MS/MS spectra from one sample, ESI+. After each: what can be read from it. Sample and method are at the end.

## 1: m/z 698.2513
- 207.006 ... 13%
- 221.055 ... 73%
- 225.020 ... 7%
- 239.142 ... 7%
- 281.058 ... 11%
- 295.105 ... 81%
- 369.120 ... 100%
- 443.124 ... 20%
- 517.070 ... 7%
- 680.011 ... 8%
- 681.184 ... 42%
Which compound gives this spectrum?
Likely siloxane background ion. This scan alone may not settle the call. Elutes at 64.0 min.

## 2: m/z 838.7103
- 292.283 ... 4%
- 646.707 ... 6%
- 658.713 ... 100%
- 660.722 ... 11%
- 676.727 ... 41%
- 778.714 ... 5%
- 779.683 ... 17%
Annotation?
The ion is C50H96NO8+. This scan alone may not settle the call. Elutes at 64.7 min.

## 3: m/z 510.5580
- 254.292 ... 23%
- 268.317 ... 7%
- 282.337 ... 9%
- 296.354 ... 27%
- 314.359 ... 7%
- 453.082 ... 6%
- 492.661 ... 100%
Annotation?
The ion is C34H72NO+. This scan alone may not settle the call. Elutes at 64.4 min.

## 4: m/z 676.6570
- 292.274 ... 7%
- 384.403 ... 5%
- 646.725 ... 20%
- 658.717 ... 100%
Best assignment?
Likely inorganic or metal-containing ion. This scan alone may not settle the call. Elutes at 64.6 min.

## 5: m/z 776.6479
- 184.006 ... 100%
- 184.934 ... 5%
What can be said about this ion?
The ion is C44H91NO7P+. This scan alone may not settle the call. Elutes at 64.0 min.

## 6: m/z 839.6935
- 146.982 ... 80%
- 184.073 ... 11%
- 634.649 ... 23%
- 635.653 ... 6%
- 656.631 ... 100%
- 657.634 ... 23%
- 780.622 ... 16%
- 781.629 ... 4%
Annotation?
C47H97N2NaO6P+; most likely C47H97N2O6P as [M+Na]+. No structure assigned. Likely class: Sphingolipids. Elutes at 64.3 min.
Peak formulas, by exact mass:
- 146.982 C2H5NaO4P+
- 634.649 C42H84NO2+
- 656.631 C42H83NNaO2+
- 780.622 C44H88NNaO6P+

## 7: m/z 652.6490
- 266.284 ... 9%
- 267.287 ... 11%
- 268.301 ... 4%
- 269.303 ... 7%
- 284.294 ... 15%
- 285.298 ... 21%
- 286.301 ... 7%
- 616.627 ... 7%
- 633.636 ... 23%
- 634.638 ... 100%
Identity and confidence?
Tentative composition C42H84NO3+. The selected precursor is its M+2 isotope peak. Elutes at 64.5 min.

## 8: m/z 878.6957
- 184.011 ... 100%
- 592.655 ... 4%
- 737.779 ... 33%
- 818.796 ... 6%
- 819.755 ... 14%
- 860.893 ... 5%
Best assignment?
Tentative composition C52H97NO7P+. This ion alone may not settle the call. Some main peaks are unassigned, so the spectrum may be mixed. Elutes at 64.1 min.

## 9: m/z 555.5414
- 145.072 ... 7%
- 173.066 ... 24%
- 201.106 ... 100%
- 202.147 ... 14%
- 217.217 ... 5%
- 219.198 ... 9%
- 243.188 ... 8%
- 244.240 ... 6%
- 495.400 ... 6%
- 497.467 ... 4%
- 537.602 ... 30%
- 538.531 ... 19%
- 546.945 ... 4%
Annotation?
Tentative composition C34H71N2O3+. This scan alone may not settle the call. Elutes at 64.1 min.

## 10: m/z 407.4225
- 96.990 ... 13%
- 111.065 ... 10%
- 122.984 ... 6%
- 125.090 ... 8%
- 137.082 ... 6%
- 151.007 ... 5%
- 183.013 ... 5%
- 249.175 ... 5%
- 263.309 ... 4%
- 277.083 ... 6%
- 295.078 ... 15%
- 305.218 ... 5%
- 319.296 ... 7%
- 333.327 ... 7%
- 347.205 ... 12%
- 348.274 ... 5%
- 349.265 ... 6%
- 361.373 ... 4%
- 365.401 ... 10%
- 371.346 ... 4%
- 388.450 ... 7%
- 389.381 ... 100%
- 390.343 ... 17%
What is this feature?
The ion is C28H55O+. This scan alone may not settle the call. Some main peaks are unassigned, so the spectrum may be mixed. Elutes at 64.1 min.

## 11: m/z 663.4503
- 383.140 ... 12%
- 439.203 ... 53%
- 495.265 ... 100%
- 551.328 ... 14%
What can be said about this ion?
Likely Tris(2,4-di-tert-butylphenyl)phosphate, CC(C)(C)c1ccc(OP(=O)(Oc2ccc(C(C)(C)C)cc2C(C)(C)C)Oc2ccc(C(C)(C)C)cc2C(C)(C)C)c(C(C)(C)C)c1 or a close isomer (C42H63O4P, [M+H]+). Likely class: Organic phosphoric acids and derivatives. Elutes at 64.3 min.
Candidates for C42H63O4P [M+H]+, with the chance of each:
- Tris(2,4-di-tert-butylphenyl)phosphate, CC(C)(C)c1ccc(OP(=O)(Oc2ccc(C(C)(C)C)cc2C(C)(C)C)Oc2ccc(C(C)(C)C)cc2C(C)(C)C)c(C(C)(C)C)c1, p=0.43
- tris(3,5-ditert-butylphenyl) phosphate, CC(C)(C)c1cc(OP(=O)(Oc2cc(C(C)(C)C)cc(C(C)(C)C)c2)Oc2cc(C(C)(C)C)cc(C(C)(C)C)c2)cc(C(C)(C)C)c1, p=0.03
- none of these, p=0.54
Peak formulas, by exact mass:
- 383.140 C22H24O4P+
- 439.203 C26H32O4P+
- 495.265 C30H40O4P+
- 551.328 C34H48O4P+

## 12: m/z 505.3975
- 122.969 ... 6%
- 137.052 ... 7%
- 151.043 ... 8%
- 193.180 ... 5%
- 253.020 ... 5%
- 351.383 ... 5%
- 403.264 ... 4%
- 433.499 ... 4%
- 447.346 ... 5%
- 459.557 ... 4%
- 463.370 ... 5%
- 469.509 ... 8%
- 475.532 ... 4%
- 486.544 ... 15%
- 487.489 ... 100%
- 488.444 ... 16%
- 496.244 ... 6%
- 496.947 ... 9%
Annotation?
Tentative composition C30H53N2O4+. This scan alone may not settle the call. Elutes at 64.6 min.

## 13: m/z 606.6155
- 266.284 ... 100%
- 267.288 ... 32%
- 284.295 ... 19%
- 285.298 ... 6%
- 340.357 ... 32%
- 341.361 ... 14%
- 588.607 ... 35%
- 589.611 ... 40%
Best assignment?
C40H80NO2+; most likely C40H79NO2 as [M+H]+. No structure assigned. Elutes at 64.1 min.
Candidates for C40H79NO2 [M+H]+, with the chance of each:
- N-[(E,2S,3R)-3-hydroxyoctadec-4-en-2-yl]docosanamide, CCCCCCCCCCCCCC=CC(O)C(C)NC(=O)CCCCCCCCCCCCCCCCCCCCC, p=0.30
- none of these, p=0.70
Peak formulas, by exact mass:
- 266.284 C18H36N+
- 284.295 C18H38NO+
- 340.357 C22H46NO+
- 588.607 C40H78NO+

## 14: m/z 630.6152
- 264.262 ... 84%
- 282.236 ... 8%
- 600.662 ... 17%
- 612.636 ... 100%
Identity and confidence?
Tentative composition C42H80NO2+. This ion alone may not settle the call. Some main peaks are unassigned, so the spectrum may be mixed. Elutes at 63.9 min.

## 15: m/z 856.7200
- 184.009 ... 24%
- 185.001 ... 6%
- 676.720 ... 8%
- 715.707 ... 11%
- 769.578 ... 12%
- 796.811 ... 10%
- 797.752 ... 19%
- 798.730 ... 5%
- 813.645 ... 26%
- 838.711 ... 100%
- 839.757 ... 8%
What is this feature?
Tentative composition C50H98NO9+. Elutes at 64.5 min.
Peak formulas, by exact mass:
- 184.009 C3H6NO8+
- 838.711 C50H96NO8+

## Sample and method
Organism: Homo sapiens
MS platform: LTQ Orbitrap Velos
Time: 18 hours
Material: Calu-3 2B4 cells
Treatment: icMERS-CoV infection
Method: lipidomics, positive mode
Study: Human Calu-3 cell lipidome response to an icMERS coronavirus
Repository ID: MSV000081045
